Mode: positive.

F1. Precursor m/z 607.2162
peak(111.111, 0.047)
peak(333.907, 0.061)
peak(333.947, 0.176)
peak(334.032, 0.057) [C15H10O9+•]
peak(339.088, 0.098) [C19H15O6+]
peak(357.098, 0.057) [C19H17O7+]
peak(410.135, 0.297) [C21H23NaO7+•]
peak(431.170, 0.057) [C23H27O8+]
peak(607.214, 1.000) [C31H36NaO11+ precursor]
Assignment: C31H36NaO11+; most likely C31H36O11 as [M+Na]+. No structure assigned. A better scan would help confirm this. It comes off at 5.9 min.

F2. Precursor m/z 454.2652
peak(123.117, 0.611) [C9H15+]
peak(127.039, 0.209) [C6H7O3+]
peak(145.050, 0.192) [C6H9O4+]
peak(161.060, 0.819) [C10H9O2+]
peak(163.060, 0.201) [C6H11O5+]
peak(179.070, 0.571) [C10H11O3+]
peak(269.190, 0.324)
peak(297.185, 0.403)
peak(395.153, 0.212)
peak(413.163, 1.000)
Assignment: C20H40NO10+; most likely C20H36O10 as [M+NH4]+. No structure assigned. A better scan would help confirm this. It comes off at 6.0 min.
Chance of each structure for C20H36O10 [M+NH4]+: 0.15 CCCCCC(CC)OC1OC(COC(=O)CC(C)(O)CC(=O)O)C(O)C(O)C1O; 0.03 CCCCCCCCOC1OC(COC(=O)CC(C)(O)CC(=O)O)C(O)C(O)C1O (in silico); 0.82 none of these

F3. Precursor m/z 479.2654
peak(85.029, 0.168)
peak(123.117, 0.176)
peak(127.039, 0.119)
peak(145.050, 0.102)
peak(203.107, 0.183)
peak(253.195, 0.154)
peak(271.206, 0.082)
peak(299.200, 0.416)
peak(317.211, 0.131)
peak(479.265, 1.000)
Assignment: Small ions: 145.050 C6H9O4+, 127.039 C6H7O3+, 123.117 C9H15+. Formula candidates: C26H39O8+ (77% of fragment height). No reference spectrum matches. It comes off at 6.1 min.

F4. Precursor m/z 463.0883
peak(85.029, 0.082) [C4H5O2+]
peak(103.040, 0.113) [C4H7O3+]
peak(127.039, 0.141) [C6H7O3+]
peak(145.050, 0.104) [C6H9O4+]
peak(163.060, 0.070) [C6H11O5+]
peak(205.071, 0.021)
peak(287.055, 1.000) [C15H11O6+]
peak(463.087, 0.162) [C21H19O12+ precursor]
Assignment: Tentatively Luteolin 7-glucuronide, O=C(O)C1OC(Oc2cc(O)c3c(=O)cc(-c4ccc(O)c(O)c4)oc3c2)C(O)C(O)C1O or a related isomer (C21H18O12, [M+H]+). Class: Flavonoids. It comes off at 6.3 min.
Chance of each structure: 0.30 Scutellarein-7-glucuronide, O=C(O)C1OC(Oc2cc3oc(-c4ccc(O)cc4)cc(=O)c3c(O)c2O)C(O)C(O)C1O as [M+H]+; 0.08 Luteolin 7-glucuronide, O=C(O)C1OC(Oc2cc(O)c3c(=O)cc(-c4ccc(O)c(O)c4)oc3c2)C(O)C(O)C1O as [M+H]+; 0.05 O=C(O)C1OC(Oc2cc(O)c3cc(O)c(-c4ccc(O)c(O)c4)[o+]c3c2)C(O)C(O)C1O as [M]+; 0.57 none of these

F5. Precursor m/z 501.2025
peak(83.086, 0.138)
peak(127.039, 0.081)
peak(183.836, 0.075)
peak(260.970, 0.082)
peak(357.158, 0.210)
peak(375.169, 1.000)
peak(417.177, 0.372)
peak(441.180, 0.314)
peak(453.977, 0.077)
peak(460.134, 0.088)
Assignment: Small ions: 127.039 C6H7O3+, 83.086 C6H11+. No confident formula. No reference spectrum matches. It comes off at 6.3 min.

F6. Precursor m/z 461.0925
peak(69.034, 0.130) [C4H5O+]
peak(81.034, 0.192) [C5H5O+]
peak(85.029, 0.399) [C4H5O2+]
peak(97.029, 0.096) [C5H5O2+]
peak(99.045, 0.096) [C5H7O2+]
peak(109.029, 0.349) [C6H5O2+]
peak(127.039, 1.000) [C6H7O3+]
peak(171.029, 0.123) [C7H7O5+]
peak(189.040, 0.257) [C7H9O6+]
peak(213.040, 0.174) [C9H9O6+]
Assignment: Tentative composition C18H21O14+. It comes off at 6.3 min.

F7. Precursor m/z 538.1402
peak(84.045, 0.780) [C4H6NO+]
peak(85.029, 0.232) [C4H5O2+]
peak(109.029, 0.145) [C6H5O2+]
peak(126.055, 0.638) [C6H8NO2+]
peak(127.039, 0.332) [C6H7O3+]
peak(168.066, 0.185) [C8H10NO3+]
peak(246.097, 0.119) [C10H16NO6+]
peak(272.077, 0.293) [C11H14NO7+]
peak(290.087, 1.000) [C11H16NO8+]
peak(538.141, 0.234) [C20H28NO16+ precursor]
Assignment: Tentative composition C20H28NO16+. It comes off at 6.3 min.

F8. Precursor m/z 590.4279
peak(71.086, 0.304) [C5H11+]
peak(85.102, 0.207) [C6H13+]
peak(87.045, 0.158) [C4H7O2+]
peak(89.060, 1.000)
peak(133.086, 0.945)
peak(165.091, 0.231) [C10H13O2+]
peak(177.113, 0.305)
peak(247.206, 0.339) [C17H27O+]
peak(291.232, 0.468) [C19H31O2+]
peak(573.401, 0.163) [C31H57O9+]
Assignment: Tentatively CCCCCCCCCc1ccc(OCCOCCOCCOCCOCCOCCOCCOCCO)cc1 or a related isomer (C31H56O9, [M+NH4]+). It comes off at 6.7 min.
Chance of each structure for C31H56O9 [M+NH4]+: 0.42 CCCCCCCCCc1ccc(OCCOCCOCCOCCOCCOCCOCCOCCO)cc1; 0.07 CCCCCCC(C)(C)c1ccc(OCCOCCOCCOCCOCCOCCOCCOCCO)cc1; 0.03 CCC(C)CCC(CC)c1ccc(OCCOCCOCCOCCOCCOCCOCCOCCO)cc1; 0.48 none of these

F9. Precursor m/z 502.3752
peak(71.086, 0.373) [C5H11+]
peak(85.102, 0.263) [C6H13+]
peak(89.060, 1.000)
peak(121.065, 0.261) [C8H9O+]
peak(133.086, 0.860)
peak(165.091, 0.491) [C10H13O2+]
peak(177.113, 0.282)
peak(291.232, 0.527)
peak(359.207, 0.583) [C18H31O7+]
peak(485.347, 0.431) [C27H49O7+]
Assignment: Tentatively CCCCCCCCCc1ccc(OCCOCCOCCOCCOCCOCCO)cc1 or a related isomer (C27H48O7, [M+NH4]+). It comes off at 7.3 min.
Chance of each structure for C27H48O7 [M+NH4]+: 0.21 CCCCCCC(C)(C)c1ccc(OCCOCCOCCOCCOCCOCCO)cc1; 0.14 CCCCCCCCCc1ccc(OCCOCCOCCOCCOCCOCCO)cc1; 0.65 none of these

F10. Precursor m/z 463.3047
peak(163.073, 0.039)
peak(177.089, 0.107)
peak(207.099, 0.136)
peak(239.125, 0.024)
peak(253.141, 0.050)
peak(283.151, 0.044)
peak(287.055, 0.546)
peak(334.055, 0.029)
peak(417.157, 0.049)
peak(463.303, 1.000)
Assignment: Tentative composition C25H44NaO6+. Another ion of the same compound would help confirm this. It comes off at 7.3 min.

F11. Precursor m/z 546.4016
peak(71.086, 0.309) [C5H11+]
peak(85.102, 0.247) [C6H13+]
peak(89.060, 0.914)
peak(133.086, 1.000)
peak(165.091, 0.221) [C10H13O2+]
peak(177.112, 0.256)
peak(247.206, 0.268) [C17H27O+]
peak(291.232, 0.531) [C19H31O2+]
peak(403.234, 0.245) [C20H35O8+]
peak(529.373, 0.261) [C29H53O8+]
Assignment: Tentatively CCCCCCCCCc1ccc(OCCOCCOCCOCCOCCOCCOCCO)cc1 or a related isomer (C29H52O8, [M+NH4]+). It comes off at 7.3 min.
Chance of each structure for C29H52O8 [M+NH4]+: 0.22 CCCCCCCCCc1ccc(OCCOCCOCCOCCOCCOCCOCCO)cc1; 0.18 CCCCCCC(C)(C)c1ccc(OCCOCCOCCOCCOCCOCCOCCO)cc1; 0.60 none of these

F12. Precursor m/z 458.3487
peak(71.086, 0.257) [C5H11+]
peak(85.102, 0.163) [C6H13+]
peak(89.060, 0.600)
peak(121.065, 0.285) [C8H9O+]
peak(133.086, 0.616)
peak(165.091, 0.496) [C10H13O2+]
peak(209.118, 0.240) [C12H17O3+]
peak(291.232, 0.198)
peak(315.181, 1.000) [C16H27O6+]
peak(441.321, 0.261) [C25H45O6+]
Assignment: Tentatively CCCCCCCCCc1ccc(OCCOCCOCCOCCOCCO)cc1 or a related isomer (C25H44O6, [M+NH4]+). It comes off at 7.3 min.
Chance of each structure for C25H44O6 [M+NH4]+: 0.28 CCCCCCC(C)(C)c1ccc(OCCOCCOCCOCCOCCO)cc1; 0.14 CCCCCCCCCc1ccc(OCCOCCOCCOCCOCCO)cc1; 0.58 none of these

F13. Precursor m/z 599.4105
peak(121.102, 0.097) [C9H13+]
peak(165.091, 0.275) [C10H13O2+]
peak(181.122, 0.121) [C11H17O2+]
peak(203.144, 0.156) [C14H19O+]
peak(221.154, 1.000) [C14H21O2+]
peak(247.170, 0.130) [C16H23O2+]
peak(287.202, 0.084) [C19H27O2+]
peak(313.217, 0.079) [C21H29O2+]
peak(507.348, 0.285) [C33H47O4+]
peak(599.411, 0.503) [C40H55O4+ precursor]
Assignment: Tentative composition C40H55O4+. It comes off at 7.4 min.

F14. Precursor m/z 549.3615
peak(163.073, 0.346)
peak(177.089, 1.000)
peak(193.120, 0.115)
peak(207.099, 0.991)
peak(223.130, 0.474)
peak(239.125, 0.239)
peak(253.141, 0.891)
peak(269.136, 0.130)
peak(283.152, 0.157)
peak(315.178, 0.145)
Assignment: Formula candidates: C26H54NaO10+ (90% of fragment height). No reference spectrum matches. It comes off at 7.5 min.

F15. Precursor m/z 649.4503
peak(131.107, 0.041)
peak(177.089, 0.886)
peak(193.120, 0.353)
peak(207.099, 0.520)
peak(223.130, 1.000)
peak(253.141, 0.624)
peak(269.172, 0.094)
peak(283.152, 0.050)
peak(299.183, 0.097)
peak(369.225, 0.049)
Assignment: No confident formula. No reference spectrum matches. It comes off at 7.5 min.

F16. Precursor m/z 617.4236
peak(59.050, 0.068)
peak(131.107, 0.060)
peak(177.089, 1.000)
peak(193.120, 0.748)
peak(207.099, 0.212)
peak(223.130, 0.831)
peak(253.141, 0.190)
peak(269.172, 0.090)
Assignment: Small ions: 131.107 C7H15O2+. No confident formula. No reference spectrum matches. It comes off at 7.5 min.

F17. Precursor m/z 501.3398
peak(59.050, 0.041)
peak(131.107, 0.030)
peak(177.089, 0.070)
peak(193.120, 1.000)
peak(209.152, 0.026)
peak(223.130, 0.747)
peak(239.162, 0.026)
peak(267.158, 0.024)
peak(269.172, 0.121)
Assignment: Formula candidates: C25H50NaO8+ (94% of fragment height). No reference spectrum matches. It comes off at 7.5 min.

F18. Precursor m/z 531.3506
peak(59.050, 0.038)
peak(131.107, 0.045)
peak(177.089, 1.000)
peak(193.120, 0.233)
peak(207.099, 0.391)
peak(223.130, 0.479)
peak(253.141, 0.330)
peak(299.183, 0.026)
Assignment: Formula candidates: C26H52NaO9+ (96% of fragment height). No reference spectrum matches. It comes off at 7.5 min.

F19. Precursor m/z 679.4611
peak(177.089, 0.854)
peak(193.120, 0.320)
peak(207.099, 0.488)
peak(223.130, 1.000)
peak(253.141, 0.707)
peak(269.172, 0.127) [C13H26NaO4+]
peak(283.152, 0.050)
peak(299.183, 0.157) [C14H28NaO5+]
peak(339.215, 0.056)
peak(369.225, 0.055)
Assignment: [M+Na]+ of C33H68O12, probably PPG (11), CC(O)COC(C)COC(C)COC(C)COC(C)COC(C)COC(C)COC(C)COC(C)COC(C)COC(C)CO. Another ion of the same compound would help confirm this. It comes off at 7.6 min.

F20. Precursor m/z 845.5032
peak(121.882, 0.016)
peak(334.019, 0.021)
peak(349.199, 0.179) [C18H30NaO5+]
peak(519.294, 0.189) [C27H44NaO8+]
peak(567.278, 0.067) [C27H44NaO11+]
peak(585.732, 0.018)
peak(656.565, 0.017)
peak(665.623, 0.018)
peak(746.307, 0.020)
peak(845.503, 1.000) [C45H74NaO13+ precursor]
Assignment: Tentative composition C45H74NaO13+. It comes off at 7.6 min.

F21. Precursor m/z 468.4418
peak(62.061, 0.064) [C2H8NO+]
peak(85.065, 0.018)
peak(102.092, 0.022) [C5H12NO+]
peak(123.117, 0.018)
peak(311.295, 0.137) [C20H39O2+]
peak(328.321, 0.100) [C20H42NO2+]
peak(368.353, 0.514) [C23H46NO2+]
peak(412.379, 0.018)
peak(427.120, 0.012)
peak(468.442, 1.000) [C29H58NO3+ precursor]
Assignment: Likely CCCCCCCCCCCCCCCCCC(=O)OCCN1C(C)(C)CC(O)CC1(C)C or a close isomer (C29H57NO3, [M+H]+). Class: Fatty Acyls. It comes off at 7.6 min.
Chance of each structure for C29H57NO3 [M+H]+: 0.71 CCCCCCCCCCCCCCCCCC(=O)OCCN1C(C)(C)CC(O)CC1(C)C; 0.29 none of these

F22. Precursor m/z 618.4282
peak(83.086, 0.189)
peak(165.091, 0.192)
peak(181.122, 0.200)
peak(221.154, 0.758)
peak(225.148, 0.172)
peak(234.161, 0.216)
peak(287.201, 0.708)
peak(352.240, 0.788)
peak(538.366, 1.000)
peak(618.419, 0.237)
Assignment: Small ions: 83.086 C6H11+. Formula candidates: C36H61NO5P+ (96% of fragment height). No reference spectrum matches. It comes off at 7.7 min.

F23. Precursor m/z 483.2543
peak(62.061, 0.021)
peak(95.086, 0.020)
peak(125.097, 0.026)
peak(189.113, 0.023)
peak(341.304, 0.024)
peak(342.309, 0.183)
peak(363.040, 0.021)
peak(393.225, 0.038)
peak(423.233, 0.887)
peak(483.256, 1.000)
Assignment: Neutral losses: C2H4O2 to 423.233. Formula candidates: C32H35O4+ (45% of fragment height). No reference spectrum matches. It comes off at 7.7 min.

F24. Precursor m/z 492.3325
peak(133.101, 0.075) [C10H13+]
peak(159.117, 0.071) [C12H15+]
peak(162.104, 0.053)
peak(171.117, 0.066) [C13H15+]
peak(265.195, 0.535) [C20H25+]
peak(281.190, 0.081)
peak(282.198, 0.214) [C20H26O+•]
peak(299.201, 1.000) [C20H27O2+]
peak(316.204, 0.367) [C20H28O3+•]
peak(348.194, 0.084)
Assignment: Tentative composition C28H46NO6+. It comes off at 7.7 min.

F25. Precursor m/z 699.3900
peak(107.050, 0.108) [C7H7O+]
peak(133.065, 0.555) [C9H9O+]
peak(135.081, 1.000) [C9H11O+]
peak(147.081, 0.078) [C10H11O+]
peak(151.076, 0.046) [C9H11O2+]
peak(173.096, 0.219) [C12H13O+]
peak(191.107, 0.090) [C12H15O2+]
peak(209.117, 0.071) [C12H17O3+]
peak(325.180, 0.462) [C21H25O3+]
peak(457.238, 0.126) [C30H33O4+]
Assignment: Tentatively CCCCOCC(O)COc1ccc(C(C)(C)c2ccc(OCC(O)COc3ccc(C(C)(C)c4ccc(OCC5CO5)cc4)cc3)cc2)cc1 or a related isomer (C43H54O8, [M+H]+). It comes off at 7.7 min.
Chance of each structure for C43H54O8 [M+H]+: 0.40 CCCCOCC(O)COc1ccc(C(C)(C)c2ccc(OCC(O)COc3ccc(C(C)(C)c4ccc(OCC5CO5)cc4)cc3)cc2)cc1; 0.12 CC(C)COCC(O)COc1ccc(C(C)(C)c2ccc(OCC(O)COc3ccc(C(C)(C)c4ccc(OCC5CO5)cc4)cc3)cc2)cc1; 0.48 none of these

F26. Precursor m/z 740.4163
peak(56.050, 0.122) [C3H6N+]
peak(98.061, 0.092) [C5H8NO+]
peak(135.081, 0.949) [C9H11O+]
peak(173.096, 0.203) [C12H13O+]
peak(232.134, 0.216) [C14H18NO2+]
peak(265.180, 0.328) [C16H25O3+]
peak(325.180, 0.242) [C21H25O3+]
peak(419.222, 0.085) [C27H31O4+]
peak(516.275, 0.161) [C32H38NO5+]
peak(740.416, 1.000) [C45H58NO8+ precursor]
Assignment: Tentative composition C45H58NO8+. It comes off at 7.7 min.

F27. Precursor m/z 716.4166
peak(133.065, 0.084) [C9H9O+]
peak(135.081, 1.000) [C9H11O+]
peak(173.096, 0.160) [C12H13O+]
peak(191.107, 0.302) [C12H15O2+]
peak(265.180, 0.182) [C16H25O3+]
peak(325.180, 0.323) [C21H25O3+]
peak(419.222, 0.103) [C27H31O4+]
peak(475.249, 0.111) [C30H35O5+]
peak(549.322, 0.065) [C34H45O6+]
peak(575.504, 0.370)
Assignment: Tentatively CCCCOCC(O)COc1ccc(C(C)(C)c2ccc(OCC(O)COc3ccc(C(C)(C)c4ccc(OCC5CO5)cc4)cc3)cc2)cc1 or a related isomer (C43H54O8, [M+NH4]+). It comes off at 7.7 min.
Chance of each structure for C43H54O8 [M+NH4]+: 0.37 CCCCOCC(O)COc1ccc(C(C)(C)c2ccc(OCC(O)COc3ccc(C(C)(C)c4ccc(OCC5CO5)cc4)cc3)cc2)cc1; 0.15 CC(C)COCC(O)COc1ccc(C(C)(C)c2ccc(OCC(O)COc3ccc(C(C)(C)c4ccc(OCC5CO5)cc4)cc3)cc2)cc1; 0.48 none of these

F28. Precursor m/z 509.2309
peak(113.000, 0.870) [CH6O4P+]
peak(135.081, 0.066) [C9H11O+]
peak(161.096, 0.086) [C11H13O+]
peak(169.063, 0.102) [C5H14O4P+]
peak(173.096, 0.089) [C12H13O+]
peak(191.107, 1.000) [C12H15O2+]
peak(305.154, 0.038)
Assignment: Tentative composition C26H38O8P+. It comes off at 7.7 min.

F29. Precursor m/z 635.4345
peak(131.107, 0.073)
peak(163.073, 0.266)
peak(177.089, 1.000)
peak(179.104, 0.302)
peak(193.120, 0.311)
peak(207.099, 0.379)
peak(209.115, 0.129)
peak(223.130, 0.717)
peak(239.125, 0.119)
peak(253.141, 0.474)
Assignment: Small ions: 131.107 C7H15O2+. No confident formula. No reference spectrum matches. It comes off at 7.8 min.

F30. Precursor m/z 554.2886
peak(113.000, 0.890) [CH6O4P+]
peak(135.081, 0.054) [C9H11O+]
peak(161.096, 0.133) [C11H13O+]
peak(169.063, 0.218) [C5H14O4P+]
peak(173.096, 0.097) [C12H13O+]
peak(191.107, 1.000) [C12H15O2+]
peak(303.101, 0.023)
peak(319.131, 0.034)
peak(340.321, 0.063)
Assignment: Tentative composition C28H45NO8P+. It comes off at 7.8 min.

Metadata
Source: Mentha x piperita
Acquired on: Orbitrap Fusion
Run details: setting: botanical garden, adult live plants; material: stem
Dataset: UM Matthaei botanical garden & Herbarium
